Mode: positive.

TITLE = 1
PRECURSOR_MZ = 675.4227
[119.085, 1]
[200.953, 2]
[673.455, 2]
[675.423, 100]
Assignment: Ion formula probably C40H60NaO7+. Another ion of the same compound would help confirm this. Retention time: 1161 s.

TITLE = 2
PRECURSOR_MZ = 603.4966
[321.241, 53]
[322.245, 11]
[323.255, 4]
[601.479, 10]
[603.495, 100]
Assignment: Ion C36H68NaO5+, likely [M+Na]+ of C36H68O5; structure open. Estimated probability 0.86. Retention time: 1225 s.
Ranked candidates for C36H68O5 [M+Na]+: 12-[(Z,12R)-12-hydroxyoctadec-9-enoyl]oxyoctadecanoic acid, CCCCCCC(O)CC=CCCCCCCCC(=O)OC(CCCCCC)CCCCCCCCCCC(=O)O (25%) | [(Z,12R)-12-hydroxyoctadec-9-enoyl] 12-hydroxyoctadecanoate, CCCCCCC(O)CC=CCCCCCCCC(=O)OC(=O)CCCCCCCCCCC(O)CCCCCC (7%) | none of these (68%)

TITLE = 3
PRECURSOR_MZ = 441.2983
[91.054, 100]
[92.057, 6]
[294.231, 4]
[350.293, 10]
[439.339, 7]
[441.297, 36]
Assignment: Ion formula probably C26H42NaO4+. Another ion of the same compound would help confirm this. Estimated probability 0.58. Retention time: 1138 s.
Peak assignments: 91.054 C7H7+ | 441.297 precursor

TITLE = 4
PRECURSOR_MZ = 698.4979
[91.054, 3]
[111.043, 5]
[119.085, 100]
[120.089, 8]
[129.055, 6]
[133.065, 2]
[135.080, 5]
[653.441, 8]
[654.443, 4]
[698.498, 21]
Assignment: Ion formula probably C42H68NO7+. A better scan would help confirm this. Estimated probability 0.70. Retention time: 1159 s.
Ranked candidates for C42H64O7 [M+NH4]+: CCCCCCCCCCCCCCCCCC(=O)OCC(O)C1OC(c2ccc(C)c(C)c2)OC2COC(c3ccc(C)c(C)c3)OC21 (21%) | none of these (79%)
Peak assignments: 111.043 C6H7O2+ | 119.085 C9H11+ | 129.055 C6H9O3+ | 135.080 C9H11O+ | 653.441 C40H61O7+ (C2H7N lost) | 698.498 precursor

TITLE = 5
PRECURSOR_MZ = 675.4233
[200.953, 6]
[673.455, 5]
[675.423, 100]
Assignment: Ion formula probably C40H60NaO7+. Another ion of the same compound would help confirm this. Retention time: 1162 s.

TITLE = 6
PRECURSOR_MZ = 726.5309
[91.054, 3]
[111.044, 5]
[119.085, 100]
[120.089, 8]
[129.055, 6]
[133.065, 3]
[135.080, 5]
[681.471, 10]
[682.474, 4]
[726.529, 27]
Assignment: Neutral losses: C2H7N to 681.471. Low-mass fragments fit 119.085 C9H11+. No formula scored well. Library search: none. Retention time: 1206 s.

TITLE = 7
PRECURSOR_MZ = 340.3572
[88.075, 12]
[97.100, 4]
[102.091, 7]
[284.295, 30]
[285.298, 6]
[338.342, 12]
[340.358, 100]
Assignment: Ion C22H46NO+, likely [M+H]+ of C22H45NO; structure open. Class: Fatty Acyls. Estimated probability 0.98. Retention time: 1088 s.
Ranked candidates for C22H45NO [M+H]+: N-butyloctadecanamide, CCCCCCCCCCCCCCCCCC(=O)NCCCC (23%) | none of these (77%)
Peak assignments: 88.075 C4H10NO+ | 97.100 C7H13+ | 102.091 C5H12NO+ | 284.295 C18H38NO+ (C4H8 lost) | 340.358 precursor

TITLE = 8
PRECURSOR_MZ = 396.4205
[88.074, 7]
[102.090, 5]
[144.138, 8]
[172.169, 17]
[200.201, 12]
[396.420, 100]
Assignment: Tentatively N-hexadecyldecanamide, CCCCCCCCCCCCCCCCNC(=O)CCCCCCCCC or a related isomer (C26H53NO, [M+H]+). Class: Fatty Acyls. Estimated probability 0.51. Retention time: 1200 s.
Ranked candidates for C26H53NO [M+H]+: N-tetradecyldodecanamide, CCCCCCCCCCCCCCNC(=O)CCCCCCCCCCC (30%) | N-hexadecyldecanamide, CCCCCCCCCCCCCCCCNC(=O)CCCCCCCCC (30%) | N-octadecyloctanamide, CCCCCCCCCCCCCCCCCCNC(=O)CCCCCCC (15%) | none of these (25%)
Peak assignments: 88.074 C4H10NO+ | 102.090 C5H12NO+ | 144.138 C8H18NO+ | 172.169 C10H22NO+ | 200.201 C12H26NO+ | 396.420 precursor

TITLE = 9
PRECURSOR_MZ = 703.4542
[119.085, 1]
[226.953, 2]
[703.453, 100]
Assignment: Ion formula probably C42H64NaO7+. Another ion of the same compound would help confirm this. Retention time: 1206 s.

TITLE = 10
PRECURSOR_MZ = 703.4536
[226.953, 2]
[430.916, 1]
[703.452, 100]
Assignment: Ion formula probably C42H64NaO7+. Another ion of the same compound would help confirm this. Retention time: 1204 s.

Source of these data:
Organism: Burkholderia cenocepacia
MS platform: impact II
Preparation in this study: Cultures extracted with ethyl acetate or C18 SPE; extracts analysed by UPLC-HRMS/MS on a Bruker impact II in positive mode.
Strain: J2315
Medium: synthetic CF sputum medium (SCFM2)
Method: positive mode, impact II
Data set: 04142022 B.cenocepacia pigment specific metabolism
Accession: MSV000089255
